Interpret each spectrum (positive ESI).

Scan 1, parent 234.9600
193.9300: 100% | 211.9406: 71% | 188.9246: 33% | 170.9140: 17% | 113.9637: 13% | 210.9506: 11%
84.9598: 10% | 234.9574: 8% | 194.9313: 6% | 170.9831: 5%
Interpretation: Reads as inorganic or metal-containing ion. Eluted at 7.8 min.

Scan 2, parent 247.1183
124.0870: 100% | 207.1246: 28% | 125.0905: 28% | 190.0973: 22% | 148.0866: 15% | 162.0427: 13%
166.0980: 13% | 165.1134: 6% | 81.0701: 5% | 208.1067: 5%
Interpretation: Small ions: 81.0701 C6H9+. Tentative formulas, best first: C12H15N4O2+, score 0.34. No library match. Eluted at 6.7 min.

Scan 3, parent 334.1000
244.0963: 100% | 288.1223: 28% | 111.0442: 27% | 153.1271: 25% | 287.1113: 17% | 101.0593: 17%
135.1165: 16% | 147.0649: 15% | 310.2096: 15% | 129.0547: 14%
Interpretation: No confident formula. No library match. Eluted at 3.2 min.

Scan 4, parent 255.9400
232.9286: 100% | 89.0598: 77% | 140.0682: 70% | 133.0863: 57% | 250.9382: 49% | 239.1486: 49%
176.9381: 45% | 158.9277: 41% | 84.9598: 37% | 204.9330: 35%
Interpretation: No confident formula. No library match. Eluted at 2.8 min.

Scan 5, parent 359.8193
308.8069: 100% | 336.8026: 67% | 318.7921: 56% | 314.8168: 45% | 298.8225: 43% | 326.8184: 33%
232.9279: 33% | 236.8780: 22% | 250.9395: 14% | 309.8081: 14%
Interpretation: Reads as inorganic or metal-containing ion. Eluted at 7.8 min.

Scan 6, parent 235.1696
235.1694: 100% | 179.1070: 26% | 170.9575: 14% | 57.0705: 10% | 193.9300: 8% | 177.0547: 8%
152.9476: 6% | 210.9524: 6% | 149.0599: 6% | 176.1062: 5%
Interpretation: Likely formula C15H22O2 ([M+H]+, ion C15H23O2+). Eluted at 2.8 min.

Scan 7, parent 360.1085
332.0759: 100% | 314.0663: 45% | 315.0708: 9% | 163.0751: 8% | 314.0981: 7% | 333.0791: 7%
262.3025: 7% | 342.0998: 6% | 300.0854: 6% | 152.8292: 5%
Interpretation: Likely formula C18H17NO7 ([M+H]+, ion C18H18NO7+). Eluted at 2.5 min.
Fragment ions: 342.0998 C18H16NO6+ (H2O lost); 332.0759 C16H14NO7+ (C2H4 lost); 314.0663 C16H12NO6+ (C2H6O lost); 300.0854 C16H14NO5+ (C2H4O2 lost); 163.0751 C10H11O2+

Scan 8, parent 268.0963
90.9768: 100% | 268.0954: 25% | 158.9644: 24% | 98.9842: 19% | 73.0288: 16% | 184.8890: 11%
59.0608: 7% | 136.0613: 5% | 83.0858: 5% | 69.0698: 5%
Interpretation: Small ions: 83.0858 C6H11+, 73.0288 C3H5O2+, 59.0608 C2H7N2+. No confident formula. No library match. Eluted at 5.2 min.

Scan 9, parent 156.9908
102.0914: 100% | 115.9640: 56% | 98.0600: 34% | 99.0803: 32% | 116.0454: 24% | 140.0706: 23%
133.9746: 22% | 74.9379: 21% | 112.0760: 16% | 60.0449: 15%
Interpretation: Reads as inorganic or metal-containing ion. A better scan would help confirm this. Eluted at 6.1 min.

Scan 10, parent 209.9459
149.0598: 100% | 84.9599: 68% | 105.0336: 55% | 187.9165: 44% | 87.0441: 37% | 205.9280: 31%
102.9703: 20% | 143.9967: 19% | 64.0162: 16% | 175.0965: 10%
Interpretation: No confident formula. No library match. Eluted at 8.0 min.

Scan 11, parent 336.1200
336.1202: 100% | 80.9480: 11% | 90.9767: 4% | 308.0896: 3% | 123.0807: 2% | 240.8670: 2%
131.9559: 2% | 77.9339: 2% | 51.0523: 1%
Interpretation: The ion is C18H19NNaO4+. Another ion of the same compound would help confirm this. Eluted at 3.9 min.

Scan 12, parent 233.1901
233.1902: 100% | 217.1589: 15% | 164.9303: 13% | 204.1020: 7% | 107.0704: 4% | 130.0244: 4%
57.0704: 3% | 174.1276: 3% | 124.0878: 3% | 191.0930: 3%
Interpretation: Best ion formula, uncertain: C16H25O+. Another ion of the same compound would help confirm this. Eluted at 3.9 min.

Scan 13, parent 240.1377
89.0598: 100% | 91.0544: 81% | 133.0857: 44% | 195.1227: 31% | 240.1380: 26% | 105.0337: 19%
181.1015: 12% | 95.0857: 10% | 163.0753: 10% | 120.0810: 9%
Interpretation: Small ions: 120.0810 C8H10N+, 95.0857 C7H11+, 91.0544 C7H7+, 89.0598 C4H9O2+. Often a marker: 91.0544 (benzyl or tropylium), 89.0598 (polyethylene glycol unit); isomers are possible. No confident formula. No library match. Eluted at 3.5 min.

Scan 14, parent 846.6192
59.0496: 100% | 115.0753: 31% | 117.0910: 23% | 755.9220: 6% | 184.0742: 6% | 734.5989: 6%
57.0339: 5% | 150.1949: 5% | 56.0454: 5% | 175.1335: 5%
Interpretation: Best ion formula, uncertain: C42H88NO15+. Class: Organooxygen compounds. Eluted at 4.4 min.
Structure candidates for C42H84O15 [M+NH4]+, most likely first: 7% CC(O)COC(C)COC(C)COC(C)COC(C)COC(C)COC(C)COC(C)COC(C)COC(C)COC(C)COC(C)COC(C)COCC1CO1 (in silico); 3% CC(CO)OCC(C)OCC(C)OCC(C)OCC(C)OCC(C)OCC(C)OCC(C)OCC(C)OCC(C)OCC(C)OCC(C)OCC(C)OCC1CO1 (in silico); 90% something else
Fragment ions: 175.1335 C9H19O3+; 117.0910 C6H13O2+; 115.0753 C6H11O2+; 59.0496 C3H7O+; 57.0339 C3H5O+

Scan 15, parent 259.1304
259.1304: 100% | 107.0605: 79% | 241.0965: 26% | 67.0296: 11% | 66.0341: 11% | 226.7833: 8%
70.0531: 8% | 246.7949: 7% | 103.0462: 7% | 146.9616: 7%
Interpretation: Best ion formula, uncertain: C12H15N6O+. Eluted at 6.3 min.
Fragment ions: 259.1304 C12H15N6O+ precursor; 241.0965 C12H11N5O+•; 107.0605 C6H7N2+; 67.0296 C3H3N2+; 66.0341 C4H4N+

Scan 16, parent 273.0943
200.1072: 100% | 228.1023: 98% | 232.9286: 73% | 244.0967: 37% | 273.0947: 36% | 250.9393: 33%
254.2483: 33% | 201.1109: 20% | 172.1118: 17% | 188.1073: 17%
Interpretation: No confident formula. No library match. Eluted at 2.8 min.

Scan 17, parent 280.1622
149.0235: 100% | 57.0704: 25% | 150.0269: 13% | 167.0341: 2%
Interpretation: Tentatively Dibutyl phthalate, CCCCOC(=O)c1ccccc1C(=O)OCCCC or a related isomer (C16H22O4, [M+H]+). The selected precursor is its M+1 isotope peak. Eluted at 4.4 min.

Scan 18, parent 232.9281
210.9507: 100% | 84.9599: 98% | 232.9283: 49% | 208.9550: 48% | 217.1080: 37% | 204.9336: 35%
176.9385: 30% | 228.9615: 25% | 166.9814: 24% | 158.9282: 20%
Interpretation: Reads as inorganic or metal-containing ion. Eluted at 8.0 min.

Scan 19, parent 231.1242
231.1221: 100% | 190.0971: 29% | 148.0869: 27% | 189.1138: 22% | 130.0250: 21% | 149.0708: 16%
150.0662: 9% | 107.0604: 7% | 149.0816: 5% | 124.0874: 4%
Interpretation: Precursor loses C2H2O to 189.1138. Tentative formulas, best first: C12H15N4O+, score 0.89. Top candidate: [M+H]+ of C12H14N4O. If C12H15N4O+: fragments: 190.0971 C10H12N3O+, 189.1138 C10H13N4+, 150.0662 C7H8N3O+, 149.0816 C7H9N4+, 149.0708 C8H9N2O+, 148.0869 C8H10N3+, 124.0874 C6H10N3+, 107.0604 C6H7N2+. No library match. Eluted at 4.2 min.

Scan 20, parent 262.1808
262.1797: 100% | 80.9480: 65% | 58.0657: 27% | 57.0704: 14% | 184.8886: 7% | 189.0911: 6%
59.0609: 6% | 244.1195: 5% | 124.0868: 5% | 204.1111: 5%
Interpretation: Small ions: 59.0609 C2H7N2+, 58.0657 C3H8N+, 57.0704 C4H9+. No confident formula. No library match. Eluted at 5.3 min.

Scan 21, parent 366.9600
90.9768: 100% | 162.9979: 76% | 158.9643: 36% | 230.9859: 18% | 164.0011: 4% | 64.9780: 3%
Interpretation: Reads as inorganic or metal-containing ion. Eluted at 7.0 min.

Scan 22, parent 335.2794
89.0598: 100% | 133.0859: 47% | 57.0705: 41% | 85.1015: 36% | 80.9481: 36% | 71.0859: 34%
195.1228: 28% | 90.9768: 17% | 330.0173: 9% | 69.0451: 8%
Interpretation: Tentatively 2-[2-[2-(2-decoxyethoxy)ethoxy]ethoxy]ethanol, CCCCCCCCCCOCCOCCOCCOCCO or a related isomer (C18H38O5, [M+H]+). Class: Organooxygen compounds. Eluted at 4.0 min.
Structure candidates for C18H38O5 [M+H]+, most likely first: 67% 2-[2-[2-(2-decoxyethoxy)ethoxy]ethoxy]ethanol, CCCCCCCCCCOCCOCCOCCOCCO; 33% something else
Fragment ions: 195.1228 C8H19O5+; 85.1015 C6H13+; 71.0859 C5H11+; 57.0705 C4H9+

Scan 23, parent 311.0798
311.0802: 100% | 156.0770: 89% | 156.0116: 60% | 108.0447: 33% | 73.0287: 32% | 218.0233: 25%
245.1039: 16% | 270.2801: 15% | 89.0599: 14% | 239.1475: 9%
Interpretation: Likely Sulfadimethoxine, COc1cc(NS(=O)(=O)c2ccc(N)cc2)nc(OC)n1 (C12H14N4O4S, [M+H]+). Eluted at 6.0 min.
Structure candidates for C12H14N4O4S [M+H]+, most likely first: 78% Sulfadimethoxine, COc1cc(NS(=O)(=O)c2ccc(N)cc2)nc(OC)n1; 7% Sulfadoxine, COc1ncnc(NS(=O)(=O)c2ccc(N)cc2)c1OC; 6% sulphamoprine, COc1cc(OC)nc(NS(=O)(=O)c2ccc(N)cc2)n1; 9% something else
Fragment ions: 311.0802 C12H15N4O4S+ precursor; 245.1039 C12H13N4O2+ (H2O2S lost); 218.0233 C6H8N3O4S+ from *S(=O)(=O)Nc1cc(OC)nc(OC)n1; 156.0770 C6H10N3O2+ from *Nc1cc(OC)nc(OC)n1; 156.0116 C6H6NO2S+ from *S(=O)(=O)c1ccc(N)cc1; 108.0447 C6H6NO+; 89.0599 C4H9O2+; 73.0287 C3H5O2+

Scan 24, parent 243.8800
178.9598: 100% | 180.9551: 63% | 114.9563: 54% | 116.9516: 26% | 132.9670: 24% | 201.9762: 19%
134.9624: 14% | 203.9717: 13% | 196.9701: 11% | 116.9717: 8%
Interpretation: Reads as inorganic or metal-containing ion. Eluted at 6.0 min.

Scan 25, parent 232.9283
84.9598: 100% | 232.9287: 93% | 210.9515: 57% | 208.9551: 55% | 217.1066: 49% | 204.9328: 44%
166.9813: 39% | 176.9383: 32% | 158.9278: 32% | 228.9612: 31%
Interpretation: Reads as inorganic or metal-containing ion. Eluted at 8.5 min.

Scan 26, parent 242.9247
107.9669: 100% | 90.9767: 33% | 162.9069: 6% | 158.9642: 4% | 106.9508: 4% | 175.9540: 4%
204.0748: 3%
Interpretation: Reads as inorganic or metal-containing ion. Eluted at 7.3 min.

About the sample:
Organism: Homo sapiens
Acquired on: Q Exactive
Study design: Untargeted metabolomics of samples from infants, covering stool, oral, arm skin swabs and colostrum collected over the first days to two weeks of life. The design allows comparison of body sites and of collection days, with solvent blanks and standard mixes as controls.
This injection: extract: ethanol-water (9:1); method: C18 reverse phase, positive ESI, Q Exactive; run type: standard
MassIVE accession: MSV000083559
